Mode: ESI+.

spec = Spectrum(spectrum=1, parent_mz=433.3304, z="1+", ions={53.003: 3, 57.071: (53, "C4H9+"), 71.086: (67, "C5H11+"), 85.102: (52, "C6H13+"), 92.011: 2, 99.117: 1, 127.148: 2, 135.046: 1, 141.164: 3, 149.023: (100, "C8H5O3+"), 167.034: 3, 275.008: 1})
Assignment: Ion C27H45O4+, likely [M+H]+ of C27H44O4; structure open. Class: Benzene and substituted derivatives. (p = 0.92). Retention time: 54.0 min.
Candidates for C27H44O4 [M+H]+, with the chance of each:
  0.14 CC(C)CCCCCCCOC(=O)c1ccccc1C(=O)OCCCCCCC(C)C
  0.09 2-O-decyl 1-O-nonyl benzene-1,2-dicarboxylate, CCCCCCCCCCOC(=O)c1ccccc1C(=O)OCCCCCCCCC
  0.77 other

spec = Spectrum(spectrum=2, parent_mz=461.3613, z="1+", ions={57.071: (84, "C4H9+"), 71.086: (79, "C5H11+"), 85.102: (78, "C6H13+"), 92.014: 4, 99.118: (8, "C7H15+"), 141.163: 3, 149.023: (100, "C8H5O3+"), 167.034: (5, "C8H7O4+"), 296.683: 3, 299.763: 4, 333.762: 4, 424.109: 5, 453.086: 4})
Assignment: Tentatively CC(C)CCCCCCCCOC(=O)c1ccccc1C(=O)OCCCCCCCC(C)C or a related isomer (C29H48O4, [M+H]+). (p = 0.51). Retention time: 54.0 min.
Candidates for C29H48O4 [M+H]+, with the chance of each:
  0.16 CC(C)CCCCCCCCOC(=O)c1ccccc1C(=O)OCCCCCCCC(C)C
  0.08 1-O-decyl 2-O-undecyl benzene-1,2-dicarboxylate, CCCCCCCCCCCOC(=O)c1ccccc1C(=O)OCCCCCCCCCC
  0.05 CC(C)CCCCCCCCCCOC(=O)c1ccccc1C(=O)OCCCCCC(C)C
  0.04 1-O-decyl 2-O-(9-methyldecyl) benzene-1,2-dicarboxylate, CCCCCCCCCCOC(=O)c1ccccc1C(=O)OCCCCCCCCC(C)C
  0.03 2-O-(8-methylnonyl) 1-O-undecyl benzene-1,2-dicarboxylate, CCCCCCCCCCCOC(=O)c1ccccc1C(=O)OCCCCCCCC(C)C
  0.64 other

spec = Spectrum(spectrum=3, parent_mz=461.3610, z="1+", ions={57.071: (92, "C4H9+"), 71.086: (73, "C5H11+"), 83.997: 4, 85.102: (82, "C6H13+"), 92.011: 8, 92.040: 4, 99.117: (10, "C7H15+"), 102.103: 4, 105.870: 4, 149.023: (100, "C8H5O3+"), 307.191: (4, "C18H27O4+"), 405.338: (4, "C26H45O3+")})
Assignment: Tentatively CC(C)CCCCCCCCOC(=O)c1ccccc1C(=O)OCCCCCCCC(C)C or a related isomer (C29H48O4, [M+H]+). Class: Benzene and substituted derivatives. (p = 0.51). Retention time: 54.2 min.
Candidates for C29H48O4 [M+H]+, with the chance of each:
  0.16 CC(C)CCCCCCCCOC(=O)c1ccccc1C(=O)OCCCCCCCC(C)C
  0.08 1-O-decyl 2-O-undecyl benzene-1,2-dicarboxylate, CCCCCCCCCCCOC(=O)c1ccccc1C(=O)OCCCCCCCCCC
  0.05 CC(C)CCCCCCCCCCOC(=O)c1ccccc1C(=O)OCCCCCC(C)C
  0.04 1-O-decyl 2-O-(9-methyldecyl) benzene-1,2-dicarboxylate, CCCCCCCCCCOC(=O)c1ccccc1C(=O)OCCCCCCCCC(C)C
  0.03 2-O-(8-methylnonyl) 1-O-undecyl benzene-1,2-dicarboxylate, CCCCCCCCCCCOC(=O)c1ccccc1C(=O)OCCCCCCCC(C)C
  0.64 other

spec = Spectrum(spectrum=4, parent_mz=433.3303, z="1+", ions={53.003: 2, 57.071: (50, "C4H9+"), 71.086: (74, "C5H11+"), 77.904: 2, 85.102: (58, "C6H13+"), 99.117: 4, 127.149: 2, 129.994: 2, 149.023: (100, "C8H5O3+"), 309.770: 2, 352.380: 2, 399.067: 2, 433.332: (2, "C27H45O4+ precursor")})
Assignment: Ion C27H45O4+, likely [M+H]+ of C27H44O4; structure open. (p = 0.92). Retention time: 54.4 min.
Candidates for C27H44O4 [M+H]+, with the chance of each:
  0.14 CC(C)CCCCCCCOC(=O)c1ccccc1C(=O)OCCCCCCC(C)C
  0.09 2-O-decyl 1-O-nonyl benzene-1,2-dicarboxylate, CCCCCCCCCCOC(=O)c1ccccc1C(=O)OCCCCCCCCC
  0.77 other

spec = Spectrum(spectrum=5, parent_mz=121.0284, ions={64.032: (5, "C5H4+•"), 65.039: (13, "C5H5+"), 93.035: (7, "C6H5O+"), 119.125: 6, 121.029: (100, "C7H5O2+ precursor")})
Assignment: Ion C7H5O2+, likely [M+H]+ of C7H4O2; structure open. (p = 0.75). Retention time: 54.5 min.
Candidates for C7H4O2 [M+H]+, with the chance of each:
  0.16 [(E)-hex-3-en-1,5-diyn-3-yl] formate, C#CC=C(C#C)OC=O
  0.84 other

spec = Spectrum(spectrum=6, parent_mz=433.3305, z="1+", ions={53.003: 3, 57.071: (52, "C4H9+"), 71.086: (77, "C5H11+"), 85.102: (54, "C6H13+"), 99.117: 3, 127.149: 2, 149.023: (100, "C8H5O3+"), 167.034: 4})
Assignment: Ion C27H45O4+, likely [M+H]+ of C27H44O4; structure open. (p = 0.92). Retention time: 54.6 min.
Candidates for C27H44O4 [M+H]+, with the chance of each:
  0.14 CC(C)CCCCCCCOC(=O)c1ccccc1C(=O)OCCCCCCC(C)C
  0.09 2-O-decyl 1-O-nonyl benzene-1,2-dicarboxylate, CCCCCCCCCCOC(=O)c1ccccc1C(=O)OCCCCCCCCC
  0.77 other

spec = Spectrum(spectrum=7, parent_mz=461.3612, z="1+", ions={57.071: (85, "C4H9+"), 71.086: (70, "C5H11+"), 85.102: (77, "C6H13+"), 99.117: (5, "C7H15+"), 141.164: 4, 149.023: (100, "C8H5O3+"), 167.034: (5, "C8H7O4+")})
Assignment: Tentatively CC(C)CCCCCCCCOC(=O)c1ccccc1C(=O)OCCCCCCCC(C)C or a related isomer (C29H48O4, [M+H]+). (p = 0.51). Retention time: 54.6 min.
Candidates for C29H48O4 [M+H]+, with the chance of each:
  0.16 CC(C)CCCCCCCCOC(=O)c1ccccc1C(=O)OCCCCCCCC(C)C
  0.08 1-O-decyl 2-O-undecyl benzene-1,2-dicarboxylate, CCCCCCCCCCCOC(=O)c1ccccc1C(=O)OCCCCCCCCCC
  0.05 CC(C)CCCCCCCCCCOC(=O)c1ccccc1C(=O)OCCCCCC(C)C
  0.04 1-O-decyl 2-O-(9-methyldecyl) benzene-1,2-dicarboxylate, CCCCCCCCCCOC(=O)c1ccccc1C(=O)OCCCCCCCCC(C)C
  0.03 2-O-(8-methylnonyl) 1-O-undecyl benzene-1,2-dicarboxylate, CCCCCCCCCCCOC(=O)c1ccccc1C(=O)OCCCCCCCC(C)C
  0.64 other

spec = Spectrum(spectrum=8, parent_mz=289.1791, z="1+", ions={53.003: (5, "C3HO+"), 55.978: 3, 57.071: (100, "C4H9+"), 71.086: (85, "C5H11+"), 81.111: 3, 85.102: (64, "C6H13+"), 149.023: (15, "C8H5O3+")})
Assignment: Best ion formula, uncertain: C18H25O3+. Another ion of the same compound would help confirm this. (p = 0.84). Retention time: 54.6 min.

spec = Spectrum(spectrum=9, parent_mz=433.3304, z="1+", ions={53.003: 2, 57.071: (54, "C4H9+"), 71.086: (81, "C5H11+"), 85.102: (66, "C6H13+"), 99.117: 3, 127.148: 2, 149.023: (100, "C8H5O3+"), 167.034: 4, 224.880: 3})
Assignment: Ion C27H45O4+, likely [M+H]+ of C27H44O4; structure open. Class: Benzene and substituted derivatives. (p = 0.92). Retention time: 54.7 min.
Candidates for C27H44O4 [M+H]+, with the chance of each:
  0.14 CC(C)CCCCCCCOC(=O)c1ccccc1C(=O)OCCCCCCC(C)C
  0.09 2-O-decyl 1-O-nonyl benzene-1,2-dicarboxylate, CCCCCCCCCCOC(=O)c1ccccc1C(=O)OCCCCCCCCC
  0.77 other

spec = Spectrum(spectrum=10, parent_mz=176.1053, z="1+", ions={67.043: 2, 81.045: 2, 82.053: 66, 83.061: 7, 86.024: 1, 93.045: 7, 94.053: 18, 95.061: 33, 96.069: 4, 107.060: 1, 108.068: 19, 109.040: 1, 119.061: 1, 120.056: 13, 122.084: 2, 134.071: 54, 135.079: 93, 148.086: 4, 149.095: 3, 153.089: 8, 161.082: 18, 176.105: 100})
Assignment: No annotation. Retention time: 55.0 min.

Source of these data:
Acquired on: Q Exactive
Run details: run type: blank; method: iterative inclusion list acquisition
Study: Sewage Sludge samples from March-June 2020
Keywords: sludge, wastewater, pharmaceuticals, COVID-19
